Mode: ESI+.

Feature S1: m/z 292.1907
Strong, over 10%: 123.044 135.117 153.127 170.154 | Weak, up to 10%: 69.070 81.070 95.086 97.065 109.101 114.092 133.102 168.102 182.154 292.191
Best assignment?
Tentatively N-[(3,4-dihydroxyphenyl)methyl]-8-methylnon-6-enamide, CC(C)C=CCCCCC(=O)NCc1ccc(O)c(O)c1 (C17H25NO3, [M+H]+). RT 4.4 min.
Structure candidates for C17H25NO3 [M+H]+, most likely first: N-[(3,4-dihydroxyphenyl)methyl]-8-methylnon-6-enamide, CC(C)C=CCCCCC(=O)NCc1ccc(O)c(O)c1, p=0.60; something else, p=0.40
Assigned peaks: 292.191 C17H26NO3+ (precursor); 182.154 C11H20NO+; 170.154 C10H20NO+; 168.102 C9H14NO2+; 153.127 C10H17O+; 135.117 C10H15+; 133.102 C10H13+; 123.044 C7H7O2+; 114.092 C6H12NO+; 109.101 C8H13+; 97.065 C6H9O+; 95.086 C7H11+; 81.070 C6H9+; 69.070 C5H9+

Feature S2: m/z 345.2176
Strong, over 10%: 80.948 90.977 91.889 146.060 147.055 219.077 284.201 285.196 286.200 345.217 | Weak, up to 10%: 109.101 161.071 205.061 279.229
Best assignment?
C20H29N2O3+; most likely C20H28N2O3 as [M+H]+. No structure assigned. This scan alone may not settle the call. RT 4.4 min.
Assigned peaks: 345.217 C20H29N2O3+ (precursor); 285.196 C18H25N2O+; 284.201 C19H26NO+; 219.077 C11H11N2O3+; 205.061 C10H9N2O3+; 161.071 C9H9N2O+; 147.055 C8H7N2O+; 146.060 C9H8NO+; 109.101 C8H13+

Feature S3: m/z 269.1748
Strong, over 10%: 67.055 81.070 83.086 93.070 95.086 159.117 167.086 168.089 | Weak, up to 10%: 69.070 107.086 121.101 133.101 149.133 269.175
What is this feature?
C15H25O4+; most likely C15H24O4 as [M+H]+. No structure assigned. RT 4.4 min.
Assigned peaks: 269.175 C15H25O4+ (precursor); 167.086 C13H11+; 159.117 C12H15+; 149.133 C11H17+; 133.101 C10H13+; 121.101 C9H13+; 107.086 C8H11+; 95.086 C7H11+; 93.070 C7H9+; 83.086 C6H11+; 81.070 C6H9+; 69.070 C5H9+; 67.055 C5H7+

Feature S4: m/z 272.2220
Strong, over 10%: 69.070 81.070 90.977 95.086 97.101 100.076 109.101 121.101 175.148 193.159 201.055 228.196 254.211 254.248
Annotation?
C15H30NO3+; most likely C15H29NO3 as [M+H]+. No structure assigned. RT 4.4 min.
Assigned peaks: 254.211 C15H28NO2+; 228.196 C13H26NO2+; 193.159 C13H21O+; 175.148 C13H19+; 121.101 C9H13+; 109.101 C8H13+; 100.076 C5H10NO+; 97.101 C7H13+; 95.086 C7H11+; 81.070 C6H9+; 69.070 C5H9+

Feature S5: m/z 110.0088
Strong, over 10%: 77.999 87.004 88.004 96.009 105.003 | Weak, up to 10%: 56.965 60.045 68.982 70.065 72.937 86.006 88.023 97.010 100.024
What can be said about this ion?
Probably not a sample metabolite as such: magnesium adduct ion, MgC3H4NO2+. RT 4.4 min.

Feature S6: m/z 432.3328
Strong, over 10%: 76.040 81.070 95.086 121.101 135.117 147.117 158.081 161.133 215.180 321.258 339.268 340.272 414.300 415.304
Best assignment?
Tentative composition C23H46NO6+. Another ion of the same compound would help confirm this. RT 4.4 min.
Assigned peaks: 215.180 C16H23+; 161.133 C12H17+; 158.081 C7H12NO3+; 147.117 C11H15+; 135.117 C10H15+; 121.101 C9H13+; 95.086 C7H11+; 81.070 C6H9+; 76.040 C2H6NO2+

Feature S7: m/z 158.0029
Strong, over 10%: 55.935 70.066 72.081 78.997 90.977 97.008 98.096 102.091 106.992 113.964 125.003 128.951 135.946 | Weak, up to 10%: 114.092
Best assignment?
Unassigned. RT 4.4 min.

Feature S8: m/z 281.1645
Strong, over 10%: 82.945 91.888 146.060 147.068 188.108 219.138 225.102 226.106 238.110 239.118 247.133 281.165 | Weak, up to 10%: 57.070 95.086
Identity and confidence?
Tentative composition C18H21N2O+. RT 4.5 min.
Assigned peaks: 281.165 C18H21N2O+ (precursor); 239.118 C15H15N2O+; 238.110 C15H14N2O+•; 225.102 C14H13N2O+; 188.108 C12H14NO+; 147.068 C9H9NO+•; 146.060 C9H8NO+; 95.086 C7H11+; 57.070 C4H9+

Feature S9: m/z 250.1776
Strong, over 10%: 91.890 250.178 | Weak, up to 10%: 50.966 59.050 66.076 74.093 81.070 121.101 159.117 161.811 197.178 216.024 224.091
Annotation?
Composition C13H25NNaO2+; not identified further. Another ion of the same compound would help confirm this. RT 4.5 min.

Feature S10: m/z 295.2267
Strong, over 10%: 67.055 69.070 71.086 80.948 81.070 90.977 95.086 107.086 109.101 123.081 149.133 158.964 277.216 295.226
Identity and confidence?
C18H31O3+; most likely C18H30O3 as [M+H]+. No structure assigned. RT 4.5 min.
Assigned peaks: 295.226 C18H31O3+ (precursor); 277.216 C18H29O2+; 149.133 C11H17+; 123.081 C8H11O+; 109.101 C8H13+; 107.086 C8H11+; 95.086 C7H11+; 81.070 C6H9+; 71.086 C5H11+; 69.070 C5H9+; 67.055 C5H7+

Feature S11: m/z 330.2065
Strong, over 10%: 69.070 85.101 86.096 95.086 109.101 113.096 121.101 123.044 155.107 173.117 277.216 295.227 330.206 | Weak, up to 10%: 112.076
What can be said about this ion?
C20H28NO3+; most likely C20H27NO3 as [M+H]+. No structure assigned. RT 4.5 min.
Assigned peaks: 330.206 C20H28NO3+ (precursor); 173.117 C9H17O3+; 155.107 C9H15O2+; 123.044 C7H7O2+; 121.101 C9H13+; 113.096 C7H13O+; 112.076 C6H10NO+; 109.101 C8H13+; 95.086 C7H11+; 86.096 C5H12N+; 85.101 C6H13+; 69.070 C5H9+

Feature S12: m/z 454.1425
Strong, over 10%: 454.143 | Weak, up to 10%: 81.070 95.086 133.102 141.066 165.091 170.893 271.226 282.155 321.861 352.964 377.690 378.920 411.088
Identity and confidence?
Tentative composition C26H22FNNaO4+. Another ion of the same compound would help confirm this. RT 4.5 min.

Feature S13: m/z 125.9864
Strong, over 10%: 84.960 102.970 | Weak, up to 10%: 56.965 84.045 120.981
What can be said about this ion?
Probably not a sample metabolite as such: calcium adduct ion, CaC3H4NO2+. RT 4.5 min.

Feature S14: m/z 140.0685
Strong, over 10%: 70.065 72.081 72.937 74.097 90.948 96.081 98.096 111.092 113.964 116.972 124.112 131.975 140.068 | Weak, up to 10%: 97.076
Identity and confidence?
Low-mass fragments fit 72.081 C4H10N+, 70.065 C4H8N+. Possible markers: 70.065 (proline immonium). RT 4.5 min.

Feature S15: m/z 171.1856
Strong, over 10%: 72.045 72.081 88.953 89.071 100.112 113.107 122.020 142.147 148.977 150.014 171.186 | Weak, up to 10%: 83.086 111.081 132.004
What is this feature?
C10H23N2+; most likely C10H22N2 as [M+H]+. No structure assigned. RT 4.5 min.
Assigned peaks: 171.186 C10H23N2+ (precursor); 113.107 C6H13N2+; 100.112 C6H14N+; 83.086 C6H11+; 72.081 C4H10N+

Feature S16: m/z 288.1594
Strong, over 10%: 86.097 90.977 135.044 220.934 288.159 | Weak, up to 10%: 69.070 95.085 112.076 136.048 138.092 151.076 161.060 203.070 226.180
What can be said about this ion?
[M+H]+ of C17H21NO3, probably Piperanine, O=C(C=CCCc1ccc2c(c1)OCO2)N1CCCCC1. RT 4.6 min.

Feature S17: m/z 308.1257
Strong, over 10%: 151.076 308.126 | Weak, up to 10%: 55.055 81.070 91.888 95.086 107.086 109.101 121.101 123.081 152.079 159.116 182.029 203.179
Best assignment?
Tentative composition C17H19NNaO3+. RT 4.6 min.
Assigned peaks: 308.126 C17H19NNaO3+ (precursor); 159.116 C12H15+; 151.076 C9H11O2+; 123.081 C8H11O+; 121.101 C9H13+; 109.101 C8H13+; 107.086 C8H11+; 95.086 C7H11+; 81.070 C6H9+; 55.055 C4H7+

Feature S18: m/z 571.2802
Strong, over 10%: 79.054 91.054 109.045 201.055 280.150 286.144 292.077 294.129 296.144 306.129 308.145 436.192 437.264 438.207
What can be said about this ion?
C34H39N2O6+; most likely C34H38N2O6 as [M+H]+. No structure assigned. Class: Benzodioxoles. RT 4.6 min.
Structure candidates for C34H38N2O6 [M+H]+, most likely first: O=C(C=CC1C(c2ccc3c(c2)OCO3)C(C=CC(=O)N2CCCCC2)C1c1ccc2c(c1)OCO2)N1CCCCC1, p=0.18; O=C(C=CC1C(c2ccc3c(c2)OCO3)C=CC(C(=O)N2CCCCC2)C1c1ccc2c(c1)OCO2)N1CCCCC1, p=0.07; Pipercyclobutanamide A(rel), O=C(C=CC1C(C=Cc2ccc3c(c2)OCO3)C(C(=O)N2CCCCC2)C1c1ccc2c(c1)OCO2)N1CCCCC1, p=0.06; something else, p=0.69
Assigned peaks: 438.207 C29H28NO3+; 436.192 C29H26NO3+; 308.145 C23H18N+; 306.129 C23H16N+; 296.144 C22H18N+; 294.129 C22H16N+; 286.144 C17H20NO3+; 201.055 C12H9O3+; 91.054 C7H7+; 79.054 C6H7+

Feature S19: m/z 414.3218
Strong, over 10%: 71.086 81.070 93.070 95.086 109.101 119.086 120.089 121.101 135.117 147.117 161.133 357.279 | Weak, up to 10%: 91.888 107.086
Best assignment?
Tentative composition C23H44NO5+. RT 4.6 min.
Assigned peaks: 161.133 C12H17+; 147.117 C11H15+; 135.117 C10H15+; 121.101 C9H13+; 119.086 C9H11+; 109.101 C8H13+; 107.086 C8H11+; 95.086 C7H11+; 93.070 C7H9+; 81.070 C6H9+; 71.086 C5H11+

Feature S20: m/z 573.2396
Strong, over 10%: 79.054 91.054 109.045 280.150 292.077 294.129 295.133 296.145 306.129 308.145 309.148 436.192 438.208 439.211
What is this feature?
C33H34FN2O6+; most likely C33H33FN2O6 as [M+H]+. No structure assigned. RT 4.6 min.
Assigned peaks: 280.150 C19H19FN+; 109.045 C7H6F+; 91.054 C7H7+; 79.054 C6H7+

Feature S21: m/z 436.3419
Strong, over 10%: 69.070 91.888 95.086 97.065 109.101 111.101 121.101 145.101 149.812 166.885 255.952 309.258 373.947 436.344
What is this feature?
[M+NH4]+ of C26H42O4; a weak lead is Maxacalcitol, C=C1C(=CC=C2CCCC3(C)C2CCC3C(C)OCCC(C)(C)O)CC(O)CC1O or something close to it. RT 4.7 min.
Structure candidates for C26H42O4 [M+NH4]+, most likely first: Maxacalcitol, C=C1C(=CC=C2CCCC3(C)C2CCC3C(C)OCCC(C)(C)O)CC(O)CC1O, p=0.33; something else, p=0.67
Assigned peaks: 436.344 C26H46NO4+ (precursor); 309.258 C23H33+; 145.101 C11H13+; 121.101 C9H13+; 109.101 C8H13+; 97.065 C6H9O+; 95.086 C7H11+; 69.070 C5H9+

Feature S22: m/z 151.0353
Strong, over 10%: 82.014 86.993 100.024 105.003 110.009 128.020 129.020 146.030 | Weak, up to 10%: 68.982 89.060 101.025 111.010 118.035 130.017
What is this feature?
Probably not a sample metabolite as such: magnesium adduct ion, MgC5H7N2O2+. RT 4.7 min.

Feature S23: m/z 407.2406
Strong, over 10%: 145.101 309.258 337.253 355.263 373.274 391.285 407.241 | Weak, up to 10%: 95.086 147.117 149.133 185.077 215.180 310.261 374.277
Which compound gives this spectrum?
Low-mass fragments fit 149.133 C11H17+, 147.117 C11H15+, 145.101 C11H13+, 95.086 C7H11+. RT 4.7 min.

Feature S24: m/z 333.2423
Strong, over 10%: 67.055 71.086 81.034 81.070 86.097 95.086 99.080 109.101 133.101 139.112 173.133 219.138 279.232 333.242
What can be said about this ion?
Low-mass fragments fit 173.133 C13H17+, 139.112 C9H15O+, 133.101 C10H13+, 109.101 C8H13+, 99.080 C6H11O+, 95.086 C7H11+, 86.097 C5H12N+, 81.070 C6H9+, 81.034 C5H5O+, 71.086 C5H11+, 67.055 C5H7+. Possible markers: 86.097 (leucine or isoleucine immonium). RT 4.8 min.

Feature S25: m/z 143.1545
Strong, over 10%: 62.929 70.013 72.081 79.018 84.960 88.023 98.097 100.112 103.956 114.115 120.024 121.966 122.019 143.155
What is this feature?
C8H19N2+; most likely C8H18N2 as [M+H]+. No structure assigned. Much of the strong signal is not assigned to this ion. RT 4.8 min.

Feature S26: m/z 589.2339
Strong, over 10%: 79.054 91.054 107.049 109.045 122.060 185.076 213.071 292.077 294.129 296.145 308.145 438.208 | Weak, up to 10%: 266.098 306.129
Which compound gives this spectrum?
Low-mass fragments fit 122.060 C7H8NO+, 107.049 C7H7O+, 91.054 C7H7+, 79.054 C6H7+. Possible markers: 91.054 (benzyl or tropylium). RT 4.8 min.

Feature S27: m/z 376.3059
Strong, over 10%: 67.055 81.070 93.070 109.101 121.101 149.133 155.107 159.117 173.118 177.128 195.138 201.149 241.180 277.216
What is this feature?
C20H42NO5+; most likely C20H38O5 as [M+NH4]+. No structure assigned. RT 4.8 min.
Assigned peaks: 277.216 C18H29O2+; 201.149 C11H21O3+; 195.138 C12H19O2+; 177.128 C12H17O+; 173.118 C9H17O3+; 159.117 C12H15+; 155.107 C9H15O2+; 149.133 C11H17+; 121.101 C9H13+; 109.101 C8H13+; 93.070 C7H9+; 81.070 C6H9+; 67.055 C5H7+

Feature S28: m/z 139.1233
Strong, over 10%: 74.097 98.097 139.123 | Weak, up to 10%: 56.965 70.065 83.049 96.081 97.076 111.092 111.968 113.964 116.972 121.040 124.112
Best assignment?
Tentative composition C8H15N2+. This scan alone may not settle the call. RT 4.8 min.
Assigned peaks: 139.123 C8H15N2+ (precursor); 111.092 C6H11N2+; 98.097 C6H12N+; 97.076 C5H9N2+; 96.081 C6H10N+; 74.097 C4H12N+; 70.065 C4H8N+

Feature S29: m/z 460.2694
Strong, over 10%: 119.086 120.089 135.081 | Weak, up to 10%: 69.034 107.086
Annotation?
Low-mass fragments fit 135.081 C9H11O+, 119.086 C9H11+. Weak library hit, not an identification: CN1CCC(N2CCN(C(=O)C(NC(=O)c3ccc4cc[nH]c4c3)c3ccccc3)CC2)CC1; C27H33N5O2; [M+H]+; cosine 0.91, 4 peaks. RT 4.8 min.
